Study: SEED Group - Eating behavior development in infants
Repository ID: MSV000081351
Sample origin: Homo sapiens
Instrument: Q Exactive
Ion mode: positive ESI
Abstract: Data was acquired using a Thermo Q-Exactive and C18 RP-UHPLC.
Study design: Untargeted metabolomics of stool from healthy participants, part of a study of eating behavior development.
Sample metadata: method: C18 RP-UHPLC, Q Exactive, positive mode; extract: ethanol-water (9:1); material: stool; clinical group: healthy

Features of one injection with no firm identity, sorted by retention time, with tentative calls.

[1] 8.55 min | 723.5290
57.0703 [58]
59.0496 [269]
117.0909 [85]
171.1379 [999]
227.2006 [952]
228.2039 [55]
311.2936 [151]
Fragments with one fitting formula: 59.0496 C3H7O+, 57.0703 C4H9+. Formula candidates: C42H76O7P+ (92% of fragment height).

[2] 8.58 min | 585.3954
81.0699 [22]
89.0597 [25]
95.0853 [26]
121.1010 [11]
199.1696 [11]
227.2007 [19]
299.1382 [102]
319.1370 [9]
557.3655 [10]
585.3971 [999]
Best ion formula, uncertain: C30H58NaO9+. A better scan would help confirm this.
Assigned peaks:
- 81.0699 C6H9+
- 89.0597 C4H9O2+
- 95.0853 C7H11+
- 121.1010 C9H13+
- 199.1696 C12H23O2+
- 227.2007 C14H27O2+
- 557.3655 C28H54NaO9+ loss of C2H4
- 585.3971 C30H58NaO9+ precursor

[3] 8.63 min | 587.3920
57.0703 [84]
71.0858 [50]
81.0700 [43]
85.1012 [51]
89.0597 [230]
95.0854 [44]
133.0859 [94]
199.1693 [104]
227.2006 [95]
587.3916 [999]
Fragments with one fitting formula: 95.0854 C7H11+, 89.0597 C4H9O2+, 85.1012 C6H13+, 81.0700 C6H9+, 71.0858 C5H11+, 57.0703 C4H9+. Formula candidates: C33H56NaO7+ (96% of fragment height).

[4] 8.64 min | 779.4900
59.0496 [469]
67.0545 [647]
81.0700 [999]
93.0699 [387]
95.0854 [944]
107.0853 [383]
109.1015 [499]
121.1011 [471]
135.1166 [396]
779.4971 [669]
Fragments with one fitting formula: 135.1166 C10H15+, 121.1011 C9H13+, 109.1015 C8H13+, 107.0853 C8H11+, 95.0854 C7H11+, 93.0699 C7H9+, 81.0700 C6H9+, 67.0545 C5H7+, 59.0496 C3H7O+.

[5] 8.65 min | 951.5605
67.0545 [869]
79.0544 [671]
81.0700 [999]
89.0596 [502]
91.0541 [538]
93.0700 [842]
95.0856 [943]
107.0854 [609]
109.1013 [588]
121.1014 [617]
Fragments with one fitting formula: 121.1014 C9H13+, 109.1013 C8H13+, 107.0854 C8H11+, 95.0856 C7H11+, 93.0700 C7H9+, 91.0541 C7H7+, 89.0596 C4H9O2+, 81.0700 C6H9+, 79.0544 C6H7+, 67.0545 C5H7+.

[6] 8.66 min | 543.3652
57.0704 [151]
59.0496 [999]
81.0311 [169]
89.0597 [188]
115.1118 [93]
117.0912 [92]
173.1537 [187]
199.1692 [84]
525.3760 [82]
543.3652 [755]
Best ion formula, uncertain: C33H51O6+. This spectrum alone may not be enough to confirm it.
Assigned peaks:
- 57.0704 C4H9+
- 59.0496 C3H7O+
- 115.1118 C7H15O+
- 117.0912 C6H13O2+
- 173.1537 C10H21O2+
- 199.1692 C12H23O2+
- 543.3652 C33H51O6+ precursor

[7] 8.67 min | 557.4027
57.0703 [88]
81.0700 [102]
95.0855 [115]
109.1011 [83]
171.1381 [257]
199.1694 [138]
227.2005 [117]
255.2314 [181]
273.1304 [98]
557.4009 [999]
Fragments with one fitting formula: 109.1011 C8H13+, 95.0855 C7H11+, 81.0700 C6H9+, 57.0703 C4H9+. Formula candidates: C35H57O3S+ (96% of fragment height).

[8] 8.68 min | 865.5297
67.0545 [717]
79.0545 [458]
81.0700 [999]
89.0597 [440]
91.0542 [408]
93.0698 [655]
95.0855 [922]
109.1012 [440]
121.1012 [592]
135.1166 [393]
Fragments with one fitting formula: 135.1166 C10H15+, 121.1012 C9H13+, 109.1012 C8H13+, 95.0855 C7H11+, 93.0698 C7H9+, 91.0542 C7H7+, 89.0597 C4H9O2+, 81.0700 C6H9+, 79.0545 C6H7+, 67.0545 C5H7+.
